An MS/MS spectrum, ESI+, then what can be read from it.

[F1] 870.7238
strong (>30%): 85.102 [C6H13+] 117.091 [C6H13O2+] 313.310 [C20H41O2+]
medium (5-30%): 83.086 [C6H11+] 97.102 [C7H13+] 99.117 [C7H15+] 101.097 [C6H13O+] 111.117 [C8H15+] 113.133 [C8H17+] 127.148 [C9H19+] 141.164 [C10H21+] 175.133 [C9H19O3+] 197.227 [C14H29+] 255.268 [C17H35O+]
weak (<5%): 89.060 99.081 115.076 125.133 [C9H17+] 155.180 233.175 371.352 [C23H47O3+]
Identity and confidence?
Tentative composition C47H100NO12+. Confidence 0.66. tR 12.9 min.
Candidates for C47H96O12 [M+NH4]+, with the chance of each: 12% CCCCCCCCCCCCCCOCC(C)OCC(C)OCC(C)OCC(C)OCC(C)OCC(C)OCC(C)OCC(C)OCC(C)OCC(C)OCC(C)O (in silico); 88% not listed

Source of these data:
Source: Mus musculus
Instrument: Q Exactive
Study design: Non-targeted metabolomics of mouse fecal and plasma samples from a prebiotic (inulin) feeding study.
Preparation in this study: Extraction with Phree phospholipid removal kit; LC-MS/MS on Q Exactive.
Treatment: inulin prebiotic
Extract: Phree phospholipid removal kit
Material: feces
Title: Plasma and Fecal Samples
